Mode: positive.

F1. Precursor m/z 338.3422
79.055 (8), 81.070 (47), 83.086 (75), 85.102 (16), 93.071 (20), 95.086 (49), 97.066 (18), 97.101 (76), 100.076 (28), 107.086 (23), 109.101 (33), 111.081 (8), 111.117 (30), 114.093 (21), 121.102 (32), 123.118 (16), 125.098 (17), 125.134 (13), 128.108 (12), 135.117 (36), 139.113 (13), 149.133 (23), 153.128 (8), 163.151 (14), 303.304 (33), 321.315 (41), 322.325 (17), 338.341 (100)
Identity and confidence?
C22H44NO+; most likely C22H43NO as [M+H]+. No structure assigned. Retention 6.1 min.
Annotated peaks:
  79.055 C6H7+
  81.070 C6H9+
  83.086 C6H11+
  85.102 C6H13+
  93.071 C7H9+
  95.086 C7H11+
  97.101 C7H13+
  100.076 C5H10NO+
  107.086 C8H11+
  109.101 C8H13+
  111.081 C7H11O+
  111.117 C8H15+
  121.102 C9H13+
  128.108 C7H14NO+
  135.117 C10H15+
  149.133 C11H17+
  153.128 C10H17O+
  321.315 C22H41O+ (NH3 lost)
  338.341 precursor

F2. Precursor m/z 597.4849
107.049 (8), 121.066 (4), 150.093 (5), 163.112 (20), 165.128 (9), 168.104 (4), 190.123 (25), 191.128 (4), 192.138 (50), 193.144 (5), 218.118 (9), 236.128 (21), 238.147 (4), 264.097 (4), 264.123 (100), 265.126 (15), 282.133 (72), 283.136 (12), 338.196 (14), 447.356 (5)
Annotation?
Low-mass fragments fit 165.128 C11H17O+, 163.112 C11H15O+, 107.049 C7H7O+. Retention 6.2 min.

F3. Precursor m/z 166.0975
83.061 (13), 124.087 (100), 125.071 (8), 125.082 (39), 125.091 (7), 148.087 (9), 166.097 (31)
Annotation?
C8H12N3O+; most likely C8H11N3O as [M+H]+. No structure assigned. Retention 6.2 min.
Annotated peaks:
  83.061 C4H7N2+ (C4H5NO lost)
  124.087 C6H10N3+ (C2H2O lost)
  125.071 C6H9N2O+ (C2H3N lost)
  148.087 C8H10N3+ (H2O lost)
  166.097 precursor
Chance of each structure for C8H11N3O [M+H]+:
  9% N-(2,5-dimethylpyrimidin-4-yl)acetamide, CC(=O)Nc1nc(C)ncc1C (in silico)
  4% CC(=O)Nc1cnc(C)nc1C (in silico)
  4% CC(=O)Nc1nc(C)cnc1C (in silico)
  83% other

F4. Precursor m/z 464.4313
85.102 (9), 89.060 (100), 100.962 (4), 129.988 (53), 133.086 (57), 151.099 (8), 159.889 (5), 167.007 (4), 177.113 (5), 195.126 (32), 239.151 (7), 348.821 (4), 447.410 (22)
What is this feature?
Tentatively 2-[2-[2-(2-octadecoxyethoxy)ethoxy]ethoxy]ethanol, CCCCCCCCCCCCCCCCCCOCCOCCOCCOCCO or a related isomer (C26H54O5, [M+NH4]+). Retention 6.3 min.
Annotated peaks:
  85.102 C6H13+
Chance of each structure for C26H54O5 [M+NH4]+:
  66% 2-[2-[2-(2-octadecoxyethoxy)ethoxy]ethoxy]ethanol, CCCCCCCCCCCCCCCCCCOCCOCCOCCOCCO
  34% other

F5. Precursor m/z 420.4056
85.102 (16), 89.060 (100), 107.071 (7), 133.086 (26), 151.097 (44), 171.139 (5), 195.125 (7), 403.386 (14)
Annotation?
Tentatively 2-[2-(2-octadecoxyethoxy)ethoxy]ethanol, CCCCCCCCCCCCCCCCCCOCCOCCOCCO or a related isomer (C24H50O4, [M+NH4]+). Class: Organooxygen compounds. Retention 6.3 min.
Annotated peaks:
  85.102 C6H13+
  107.071 C4H11O3+
  151.097 C6H15O4+
Chance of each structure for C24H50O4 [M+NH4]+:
  65% 2-[2-(2-octadecoxyethoxy)ethoxy]ethanol, CCCCCCCCCCCCCCCCCCOCCOCCOCCO
  3% CC(C)CCCCCCCCCCCCCCCOCCOCCOCCO (in silico)
  32% other

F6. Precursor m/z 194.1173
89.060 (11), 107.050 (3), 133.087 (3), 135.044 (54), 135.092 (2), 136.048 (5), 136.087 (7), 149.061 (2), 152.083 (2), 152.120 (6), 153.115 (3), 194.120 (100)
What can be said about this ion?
Ranked ion formulas (unconfirmed): C11H16NO2+, score 0.23. Precursor loses C3H9N to 135.044. Low-mass fragments fit 136.087 C7H10N3+, 89.060 C4H9O2+. Often a marker: 89.060 (polyethylene glycol unit); isomers are possible. Retention 6.3 min.

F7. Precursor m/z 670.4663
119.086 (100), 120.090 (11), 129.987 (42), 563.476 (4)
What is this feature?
Tentative composition C38H65NNaO7+. Another ion of the same compound would help confirm this. Retention 6.3 min.
Annotated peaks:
  119.086 C9H11+

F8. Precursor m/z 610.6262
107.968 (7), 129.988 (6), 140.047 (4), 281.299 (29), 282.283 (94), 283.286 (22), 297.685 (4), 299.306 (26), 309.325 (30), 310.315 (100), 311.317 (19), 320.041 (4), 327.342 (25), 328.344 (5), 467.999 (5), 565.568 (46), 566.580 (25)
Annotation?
Tentative composition C38H80N3O2+. Another ion of the same compound would help confirm this. Much of the strong signal is not assigned to this ion. Retention 6.4 min.

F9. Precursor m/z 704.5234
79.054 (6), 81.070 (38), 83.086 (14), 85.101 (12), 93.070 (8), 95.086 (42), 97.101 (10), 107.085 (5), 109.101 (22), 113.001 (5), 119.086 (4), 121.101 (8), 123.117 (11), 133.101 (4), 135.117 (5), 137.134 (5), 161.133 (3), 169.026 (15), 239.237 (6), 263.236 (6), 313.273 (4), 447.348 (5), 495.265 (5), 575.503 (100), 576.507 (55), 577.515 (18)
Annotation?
C38H75NO8P+; most likely C38H71O8P as [M+NH4]+. No structure assigned. Retention 6.4 min.
Annotated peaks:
  79.054 C6H7+
  81.070 C6H9+
  83.086 C6H11+
  85.101 C6H13+
  93.070 C7H9+
  95.086 C7H11+
  97.101 C7H13+
  107.085 C8H11+
  109.101 C8H13+
  121.101 C9H13+
  123.117 C9H15+
  135.117 C10H15+
  169.026 C4H10O5P+
  239.237 C16H31O+
  263.236 C18H31O+
  575.503 C37H67O4+
Chance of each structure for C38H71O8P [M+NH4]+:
  30% CCCCCC=CCC=CCCCCCCCC(=O)OC(COC(=O)CCCCCCCCCCCCCCC)COP(=O)(O)OC
  4% CCCCCC=CCC=CCCCCCCCC(=O)OCC(COP(=O)(O)OC)OC(=O)CCCCCCCCCCCCCCC (in silico)
  66% other

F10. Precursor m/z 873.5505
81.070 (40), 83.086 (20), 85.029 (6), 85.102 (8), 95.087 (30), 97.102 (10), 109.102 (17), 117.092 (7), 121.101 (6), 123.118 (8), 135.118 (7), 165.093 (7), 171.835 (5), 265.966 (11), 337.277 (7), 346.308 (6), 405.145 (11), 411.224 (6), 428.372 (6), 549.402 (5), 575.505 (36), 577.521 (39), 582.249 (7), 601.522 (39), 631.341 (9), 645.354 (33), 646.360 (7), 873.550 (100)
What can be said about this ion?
A weak lead: PI 37:4, C46H81O13P, [M+H]+. Retention 6.4 min.

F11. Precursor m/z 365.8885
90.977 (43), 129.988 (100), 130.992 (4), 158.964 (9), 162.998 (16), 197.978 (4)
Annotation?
Reads as inorganic or metal-containing ion. Retention 6.5 min.

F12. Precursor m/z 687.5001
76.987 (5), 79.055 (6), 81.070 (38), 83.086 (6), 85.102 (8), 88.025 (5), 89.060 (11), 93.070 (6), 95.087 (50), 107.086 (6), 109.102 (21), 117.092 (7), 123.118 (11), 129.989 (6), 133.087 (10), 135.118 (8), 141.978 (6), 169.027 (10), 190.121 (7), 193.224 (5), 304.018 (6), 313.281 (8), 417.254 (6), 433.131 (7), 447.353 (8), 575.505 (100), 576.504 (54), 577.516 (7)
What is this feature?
C38H72O8P+; most likely C38H71O8P as [M+H]+. No structure assigned. Retention 6.5 min.
Annotated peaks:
  76.987 CHO4+
  79.055 C6H7+
  81.070 C6H9+
  83.086 C6H11+
  85.102 C6H13+
  93.070 C7H9+
  95.087 C7H11+
  107.086 C8H11+
  109.102 C8H13+
  117.092 C6H13O2+
  123.118 C9H15+
  575.505 C37H67O4+
Chance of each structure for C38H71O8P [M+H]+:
  21% CCCCCC=CCC=CCCCCCCCC(=O)OC(COC(=O)CCCCCCCCCCCCCCC)COP(=O)(O)OC
  5% CCCCCCCC=CCCCCCCCC(=O)OCC(COP(=O)(O)OC)OC(=O)CCCCCCCC=CCCCCCCC
  74% other

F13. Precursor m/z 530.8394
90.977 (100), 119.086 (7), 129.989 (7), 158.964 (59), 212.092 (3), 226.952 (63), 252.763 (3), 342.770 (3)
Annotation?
Likely salt cluster ion: C5H9O12Cl2Na7K+. Retention 6.5 min.

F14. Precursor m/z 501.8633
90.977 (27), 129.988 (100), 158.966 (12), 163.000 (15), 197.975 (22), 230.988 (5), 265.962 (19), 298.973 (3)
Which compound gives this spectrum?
Reads as inorganic or metal-containing ion. Retention 6.5 min.

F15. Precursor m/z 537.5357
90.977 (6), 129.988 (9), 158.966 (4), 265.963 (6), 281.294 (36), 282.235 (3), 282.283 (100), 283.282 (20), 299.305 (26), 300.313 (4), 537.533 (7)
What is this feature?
Tentative composition C34H69N2O2+. This spectrum alone may not be enough to confirm it. Much of the strong signal is not assigned to this ion. Retention 6.5 min.

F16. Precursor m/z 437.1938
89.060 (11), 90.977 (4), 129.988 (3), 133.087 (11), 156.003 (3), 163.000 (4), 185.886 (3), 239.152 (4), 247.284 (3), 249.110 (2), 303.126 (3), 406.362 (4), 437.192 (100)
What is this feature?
Tentative composition C24H30NaO6+. This spectrum alone may not be enough to confirm it. Retention 6.5 min.

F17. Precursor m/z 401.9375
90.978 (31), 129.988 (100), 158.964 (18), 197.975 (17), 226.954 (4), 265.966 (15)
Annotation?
Reads as inorganic or metal-containing ion. Retention 6.5 min.

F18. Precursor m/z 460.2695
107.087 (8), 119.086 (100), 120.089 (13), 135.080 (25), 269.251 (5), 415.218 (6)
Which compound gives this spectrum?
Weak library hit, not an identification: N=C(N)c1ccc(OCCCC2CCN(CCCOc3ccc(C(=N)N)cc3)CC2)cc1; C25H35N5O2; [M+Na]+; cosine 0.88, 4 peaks. Low-mass fragments fit 135.080 C9H11O+, 119.086 C9H11+. Retention 6.5 min.

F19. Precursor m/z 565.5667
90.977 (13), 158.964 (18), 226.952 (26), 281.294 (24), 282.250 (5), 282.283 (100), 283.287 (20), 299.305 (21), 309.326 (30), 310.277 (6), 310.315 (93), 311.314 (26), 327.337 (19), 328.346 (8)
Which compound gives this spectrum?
Ion formula C36H73N2O2+; adduct and structure open. A better scan would help confirm this. Much of the strong signal is not assigned to this ion. Retention 6.6 min.

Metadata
Organisms in the study include: Zea mays, Bacillus subtilis
MS platform: Q-Exactive
Study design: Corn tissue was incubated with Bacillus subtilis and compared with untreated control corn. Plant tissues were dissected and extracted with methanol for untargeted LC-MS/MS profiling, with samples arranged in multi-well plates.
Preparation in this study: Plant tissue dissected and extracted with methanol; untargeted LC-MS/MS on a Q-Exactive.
This injection: extract: methanol
Data set: Corn-Bacillus Interaction V
Repository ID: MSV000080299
